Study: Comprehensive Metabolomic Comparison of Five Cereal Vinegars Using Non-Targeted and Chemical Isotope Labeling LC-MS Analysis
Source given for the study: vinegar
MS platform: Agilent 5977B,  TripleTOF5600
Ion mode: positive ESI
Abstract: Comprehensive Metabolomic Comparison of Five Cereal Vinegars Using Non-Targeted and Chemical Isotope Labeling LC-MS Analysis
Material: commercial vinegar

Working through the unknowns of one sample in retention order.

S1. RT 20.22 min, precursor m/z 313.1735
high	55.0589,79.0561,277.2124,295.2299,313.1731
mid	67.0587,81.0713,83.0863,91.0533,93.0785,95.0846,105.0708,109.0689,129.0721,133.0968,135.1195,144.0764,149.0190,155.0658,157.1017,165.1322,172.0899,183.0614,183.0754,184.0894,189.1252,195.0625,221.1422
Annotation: Small ions: 157.1017 C12H13+, 133.0968 C5H13N2O2+, 105.0708 C8H9+, 83.0863 C6H11+. No confident formula. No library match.

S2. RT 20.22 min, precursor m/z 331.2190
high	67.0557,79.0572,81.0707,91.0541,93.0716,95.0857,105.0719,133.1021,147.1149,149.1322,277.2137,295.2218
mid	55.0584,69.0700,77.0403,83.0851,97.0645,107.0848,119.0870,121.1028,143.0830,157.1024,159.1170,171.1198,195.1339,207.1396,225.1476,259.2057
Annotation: Small ions: 159.1170 C12H15+, 157.1024 C12H13+, 149.1322 C11H17+, 133.1021 C10H13+, 95.0857 C7H11+, 91.0541 C7H7+, 83.0851 C6H11+, 81.0707 C6H9+, 69.0700 C5H9+. Commonly read as 91.0541 (benzyl or tropylium), though other structures fit. No confident formula. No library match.

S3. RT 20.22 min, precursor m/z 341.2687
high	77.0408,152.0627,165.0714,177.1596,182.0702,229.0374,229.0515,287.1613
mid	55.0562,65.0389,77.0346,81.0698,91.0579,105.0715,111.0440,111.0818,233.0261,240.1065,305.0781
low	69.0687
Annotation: Small ions: 81.0698 C6H9+, 65.0389 C5H5+. No confident formula. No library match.

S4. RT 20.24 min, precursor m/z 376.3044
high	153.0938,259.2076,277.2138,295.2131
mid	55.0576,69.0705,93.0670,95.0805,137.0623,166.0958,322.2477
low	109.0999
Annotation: Best ion formula, uncertain: C20H42NO5+.

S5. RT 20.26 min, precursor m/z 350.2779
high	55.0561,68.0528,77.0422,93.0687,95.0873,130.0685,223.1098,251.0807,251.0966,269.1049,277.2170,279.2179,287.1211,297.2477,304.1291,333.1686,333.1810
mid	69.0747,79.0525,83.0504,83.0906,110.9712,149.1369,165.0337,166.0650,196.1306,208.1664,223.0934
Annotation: No confident formula. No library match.

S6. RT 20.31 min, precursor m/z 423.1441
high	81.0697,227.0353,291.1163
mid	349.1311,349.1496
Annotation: Small ions: 81.0697 C6H9+. Candidate ion formulas, none certain: C19H28NaO7S+, score 0.12. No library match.

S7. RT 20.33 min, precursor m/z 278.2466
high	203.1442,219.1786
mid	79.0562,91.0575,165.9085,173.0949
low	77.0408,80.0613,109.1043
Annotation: Best ion formula, uncertain: C18H32NO+. Some main peaks are unassigned, so the spectrum may be mixed.

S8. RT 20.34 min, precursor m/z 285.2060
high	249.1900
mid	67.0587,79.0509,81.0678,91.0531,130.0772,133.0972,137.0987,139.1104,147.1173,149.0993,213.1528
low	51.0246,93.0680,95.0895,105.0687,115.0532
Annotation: Ion C16H29O4+, likely [M+H]+ of C16H28O4; structure open. Some main peaks are unassigned, so the spectrum may be mixed.

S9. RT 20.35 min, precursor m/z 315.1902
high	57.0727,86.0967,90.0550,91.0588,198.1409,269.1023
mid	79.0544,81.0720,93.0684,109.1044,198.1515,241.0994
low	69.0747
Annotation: Small ions: 90.0550 C3H8NO2+, 86.0967 C5H12N+, 79.0544 C6H7+. Commonly read as 86.0967 (leucine or isoleucine immonium), though other structures fit. No confident formula. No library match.

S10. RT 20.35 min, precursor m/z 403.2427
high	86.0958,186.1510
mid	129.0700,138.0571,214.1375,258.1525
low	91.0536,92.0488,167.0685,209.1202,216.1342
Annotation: Small ions: 129.0700 C10H9+, 86.0958 C5H12N+. Commonly read as 86.0958 (leucine or isoleucine immonium), though other structures fit. No confident formula. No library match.

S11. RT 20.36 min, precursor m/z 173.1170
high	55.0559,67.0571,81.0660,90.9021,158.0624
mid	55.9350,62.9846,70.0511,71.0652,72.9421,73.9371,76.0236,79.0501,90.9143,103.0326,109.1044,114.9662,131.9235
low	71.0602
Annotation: Best ion formula, uncertain: C9H17O3+. Some main peaks are unassigned, so the spectrum may be mixed.

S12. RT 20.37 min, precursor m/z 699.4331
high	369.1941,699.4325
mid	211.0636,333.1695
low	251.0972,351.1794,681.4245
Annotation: Candidate ion formulas, none certain: C36H64N2O9P+, score 0.20. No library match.

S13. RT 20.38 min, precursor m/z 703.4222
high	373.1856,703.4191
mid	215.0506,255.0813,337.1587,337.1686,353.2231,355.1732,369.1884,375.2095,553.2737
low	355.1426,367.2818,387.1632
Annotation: No confident formula. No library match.

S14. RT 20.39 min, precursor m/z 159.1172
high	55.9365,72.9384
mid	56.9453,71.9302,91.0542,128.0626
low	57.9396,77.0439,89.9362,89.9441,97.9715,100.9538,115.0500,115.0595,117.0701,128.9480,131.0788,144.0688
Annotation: Best ion formula, uncertain: C12H15+. This ion alone may not settle the call. Some main peaks are unassigned, so the spectrum may be mixed.

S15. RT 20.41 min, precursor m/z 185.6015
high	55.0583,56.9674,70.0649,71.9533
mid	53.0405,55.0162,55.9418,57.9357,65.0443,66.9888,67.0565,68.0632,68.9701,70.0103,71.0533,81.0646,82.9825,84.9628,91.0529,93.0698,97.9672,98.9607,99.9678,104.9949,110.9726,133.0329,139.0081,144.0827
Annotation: No confident formula. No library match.

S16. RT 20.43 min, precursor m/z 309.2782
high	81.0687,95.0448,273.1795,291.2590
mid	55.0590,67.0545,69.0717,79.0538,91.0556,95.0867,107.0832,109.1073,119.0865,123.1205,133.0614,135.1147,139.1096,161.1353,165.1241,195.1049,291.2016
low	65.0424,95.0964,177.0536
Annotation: The ion is C20H37O2+. Some main peaks are unassigned, so the spectrum may be mixed.

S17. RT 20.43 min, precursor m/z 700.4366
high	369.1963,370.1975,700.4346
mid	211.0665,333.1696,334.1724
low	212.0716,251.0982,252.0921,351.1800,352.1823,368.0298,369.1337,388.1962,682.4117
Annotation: Candidate ion formulas, none certain: C33H67NO12P+, score 0.11. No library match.

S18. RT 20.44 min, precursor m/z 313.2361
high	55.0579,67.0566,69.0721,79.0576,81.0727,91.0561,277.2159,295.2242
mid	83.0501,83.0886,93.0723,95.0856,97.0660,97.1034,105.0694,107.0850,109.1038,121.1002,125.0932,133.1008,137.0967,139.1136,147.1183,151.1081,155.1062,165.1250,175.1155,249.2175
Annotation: The ion is C18H33O4+. This scan alone may not settle the call. Some main peaks are unassigned, so the spectrum may be mixed.

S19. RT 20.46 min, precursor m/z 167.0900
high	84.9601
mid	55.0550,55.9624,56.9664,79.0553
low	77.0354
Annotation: Small ions: 79.0553 C6H7+, 55.0550 C4H7+. No confident formula. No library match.
